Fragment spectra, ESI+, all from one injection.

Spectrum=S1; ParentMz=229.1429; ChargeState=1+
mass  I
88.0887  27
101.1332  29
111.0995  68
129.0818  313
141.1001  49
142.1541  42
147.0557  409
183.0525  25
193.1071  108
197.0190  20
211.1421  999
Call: Ion formula probably C12H21O4+. This scan alone may not settle the call. Some main peaks are unassigned, so the spectrum may be mixed. RT = 6.4 min

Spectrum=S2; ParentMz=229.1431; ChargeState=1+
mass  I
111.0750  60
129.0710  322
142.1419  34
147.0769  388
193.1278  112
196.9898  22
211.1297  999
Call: Ion formula probably C12H21O4+. This scan alone may not settle the call. RT = 6.4 min

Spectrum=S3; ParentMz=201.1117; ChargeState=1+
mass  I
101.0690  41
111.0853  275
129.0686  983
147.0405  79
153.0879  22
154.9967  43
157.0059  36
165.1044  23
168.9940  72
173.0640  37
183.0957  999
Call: Ion formula probably C10H17O4+. This scan alone may not settle the call. Some main peaks are unassigned, so the spectrum may be mixed. RT = 6.4 min

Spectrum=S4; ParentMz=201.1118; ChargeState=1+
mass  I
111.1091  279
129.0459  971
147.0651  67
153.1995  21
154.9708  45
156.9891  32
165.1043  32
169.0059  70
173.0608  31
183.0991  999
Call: Ion formula probably C10H17O4+. This scan alone may not settle the call. Some main peaks are unassigned, so the spectrum may be mixed. RT = 6.3 min

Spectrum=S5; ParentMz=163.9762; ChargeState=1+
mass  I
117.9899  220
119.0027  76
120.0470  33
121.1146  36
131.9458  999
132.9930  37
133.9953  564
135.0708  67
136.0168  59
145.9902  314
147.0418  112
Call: Likely inorganic or metal-containing ion. This scan alone may not settle the call. RT = 6.4 min

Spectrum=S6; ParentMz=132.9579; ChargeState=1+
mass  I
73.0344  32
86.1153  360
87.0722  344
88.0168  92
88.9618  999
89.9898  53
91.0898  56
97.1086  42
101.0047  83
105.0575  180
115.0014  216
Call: Likely inorganic or metal-containing ion. This scan alone may not settle the call. RT = 6.4 min

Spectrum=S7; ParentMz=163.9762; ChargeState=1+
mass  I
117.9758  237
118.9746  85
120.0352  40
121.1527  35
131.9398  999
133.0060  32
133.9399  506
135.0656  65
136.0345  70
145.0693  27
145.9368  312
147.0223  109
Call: Likely iron adduct ion: FeC3H8O4+. This scan alone may not settle the call. RT = 6.4 min

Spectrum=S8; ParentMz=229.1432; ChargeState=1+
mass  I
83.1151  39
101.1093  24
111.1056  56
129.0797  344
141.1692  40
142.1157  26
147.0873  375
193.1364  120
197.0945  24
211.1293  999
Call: Ion formula probably C12H21O4+. This scan alone may not settle the call. RT = 6.4 min

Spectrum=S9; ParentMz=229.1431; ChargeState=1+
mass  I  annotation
83.1148  38
111.0797  67  C7H11O+
129.0740  350
141.1440  38
142.1245  36
147.0748  381
193.1178  126
211.1324  999  C12H19O3+ loss of H2O
Call: Ion formula probably C12H21O4+. RT = 6.3 min

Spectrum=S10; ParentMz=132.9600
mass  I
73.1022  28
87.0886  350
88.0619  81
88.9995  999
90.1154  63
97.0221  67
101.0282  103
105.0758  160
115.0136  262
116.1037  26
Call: Likely inorganic or metal-containing ion. This scan alone may not settle the call. RT = 6.3 min

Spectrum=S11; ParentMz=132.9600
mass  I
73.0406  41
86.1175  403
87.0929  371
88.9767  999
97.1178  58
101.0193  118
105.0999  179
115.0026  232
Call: Likely inorganic or metal-containing ion. This scan alone may not settle the call. RT = 6.3 min

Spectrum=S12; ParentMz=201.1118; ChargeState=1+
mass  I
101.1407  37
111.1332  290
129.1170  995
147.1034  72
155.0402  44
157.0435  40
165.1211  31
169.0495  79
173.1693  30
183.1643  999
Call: Ion formula probably C10H17O4+. This scan alone may not settle the call. Some main peaks are unassigned, so the spectrum may be mixed. RT = 6.4 min

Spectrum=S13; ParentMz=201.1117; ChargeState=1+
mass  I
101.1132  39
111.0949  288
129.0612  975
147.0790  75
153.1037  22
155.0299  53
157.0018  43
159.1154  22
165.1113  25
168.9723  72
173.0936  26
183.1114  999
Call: Ion formula probably C10H17O4+. This scan alone may not settle the call. Some main peaks are unassigned, so the spectrum may be mixed. RT = 6.3 min

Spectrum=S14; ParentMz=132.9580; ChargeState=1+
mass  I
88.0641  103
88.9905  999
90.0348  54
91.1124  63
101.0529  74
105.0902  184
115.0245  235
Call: Likely inorganic or metal-containing ion. This scan alone may not settle the call. RT = 6.4 min

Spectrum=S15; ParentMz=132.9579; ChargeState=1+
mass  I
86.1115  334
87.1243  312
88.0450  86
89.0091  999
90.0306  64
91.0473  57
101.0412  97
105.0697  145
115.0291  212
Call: Likely inorganic or metal-containing ion. This scan alone may not settle the call. RT = 6.3 min

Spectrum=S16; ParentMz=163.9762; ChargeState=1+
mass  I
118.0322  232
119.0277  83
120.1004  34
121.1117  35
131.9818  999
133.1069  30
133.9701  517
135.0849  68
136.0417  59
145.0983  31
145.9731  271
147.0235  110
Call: Likely inorganic or metal-containing ion. This scan alone may not settle the call. RT = 6.3 min

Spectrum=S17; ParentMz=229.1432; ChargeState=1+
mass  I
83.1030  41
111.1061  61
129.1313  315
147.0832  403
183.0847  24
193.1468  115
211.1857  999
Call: Ion formula probably C12H21O4+. This scan alone may not settle the call. Some main peaks are unassigned, so the spectrum may be mixed. RT = 6.4 min

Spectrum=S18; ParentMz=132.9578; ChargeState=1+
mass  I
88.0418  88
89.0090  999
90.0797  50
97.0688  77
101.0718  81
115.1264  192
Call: Likely inorganic or metal-containing ion. This scan alone may not settle the call. RT = 6.4 min

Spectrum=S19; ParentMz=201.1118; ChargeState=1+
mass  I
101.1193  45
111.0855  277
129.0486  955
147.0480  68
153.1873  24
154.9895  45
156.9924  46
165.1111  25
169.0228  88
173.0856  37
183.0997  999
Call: Ion formula probably C10H17O4+. This scan alone may not settle the call. Some main peaks are unassigned, so the spectrum may be mixed. RT = 6.3 min

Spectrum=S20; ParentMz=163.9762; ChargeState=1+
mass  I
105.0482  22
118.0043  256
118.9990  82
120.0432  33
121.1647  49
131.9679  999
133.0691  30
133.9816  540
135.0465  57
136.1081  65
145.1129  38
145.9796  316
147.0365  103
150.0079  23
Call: Likely inorganic or metal-containing ion. This scan alone may not settle the call. RT = 6.3 min

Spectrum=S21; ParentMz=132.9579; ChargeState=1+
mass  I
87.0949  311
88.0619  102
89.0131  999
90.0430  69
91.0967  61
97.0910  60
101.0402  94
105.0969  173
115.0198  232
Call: Likely inorganic or metal-containing ion. This scan alone may not settle the call. RT = 6.4 min

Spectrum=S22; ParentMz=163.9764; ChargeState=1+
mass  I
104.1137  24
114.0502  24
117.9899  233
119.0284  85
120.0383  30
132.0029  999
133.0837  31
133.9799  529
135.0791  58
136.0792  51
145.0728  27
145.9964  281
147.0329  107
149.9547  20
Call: Likely inorganic or metal-containing ion. This scan alone may not settle the call. RT = 6.4 min

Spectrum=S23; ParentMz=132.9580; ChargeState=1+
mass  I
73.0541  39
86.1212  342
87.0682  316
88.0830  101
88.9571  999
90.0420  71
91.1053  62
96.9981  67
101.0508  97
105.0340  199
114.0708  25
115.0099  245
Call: Likely inorganic or metal-containing ion. This scan alone may not settle the call. RT = 6.4 min

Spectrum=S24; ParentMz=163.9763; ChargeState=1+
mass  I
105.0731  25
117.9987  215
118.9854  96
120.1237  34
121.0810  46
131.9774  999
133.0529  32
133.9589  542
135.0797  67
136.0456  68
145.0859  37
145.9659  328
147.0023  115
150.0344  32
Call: Likely inorganic or metal-containing ion. This scan alone may not settle the call. RT = 6.3 min

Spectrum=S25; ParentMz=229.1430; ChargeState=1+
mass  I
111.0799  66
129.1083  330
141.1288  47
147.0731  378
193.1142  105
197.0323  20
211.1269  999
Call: Ion formula probably C12H21O4+. This scan alone may not settle the call. Some main peaks are unassigned, so the spectrum may be mixed. RT = 6.3 min

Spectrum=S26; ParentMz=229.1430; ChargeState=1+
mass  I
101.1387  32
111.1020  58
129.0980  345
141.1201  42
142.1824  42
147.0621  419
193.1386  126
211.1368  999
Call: Ion formula probably C12H21O4+. This scan alone may not settle the call. Some main peaks are unassigned, so the spectrum may be mixed. RT = 6.4 min

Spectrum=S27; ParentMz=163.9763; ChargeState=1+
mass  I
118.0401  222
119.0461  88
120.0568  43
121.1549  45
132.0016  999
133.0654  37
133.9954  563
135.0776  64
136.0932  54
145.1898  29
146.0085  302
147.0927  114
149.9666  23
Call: Likely inorganic or metal-containing ion. This scan alone may not settle the call. RT = 6.4 min

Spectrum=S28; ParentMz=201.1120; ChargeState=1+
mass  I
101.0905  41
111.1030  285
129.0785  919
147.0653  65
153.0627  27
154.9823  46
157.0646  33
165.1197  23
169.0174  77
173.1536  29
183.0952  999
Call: Ion formula probably C10H17O4+. This scan alone may not settle the call. Some main peaks are unassigned, so the spectrum may be mixed. RT = 6.4 min

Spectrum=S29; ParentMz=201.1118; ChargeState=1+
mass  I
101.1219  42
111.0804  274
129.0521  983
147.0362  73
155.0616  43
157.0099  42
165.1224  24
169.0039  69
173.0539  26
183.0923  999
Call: Ion formula probably C10H17O4+. This scan alone may not settle the call. Some main peaks are unassigned, so the spectrum may be mixed. RT = 6.4 min

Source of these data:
Species: Homo sapiens
Acquired on: LTQ Orbitrap Velos (Thermo Scientific)
Sample: material: maternal plasma
Dataset: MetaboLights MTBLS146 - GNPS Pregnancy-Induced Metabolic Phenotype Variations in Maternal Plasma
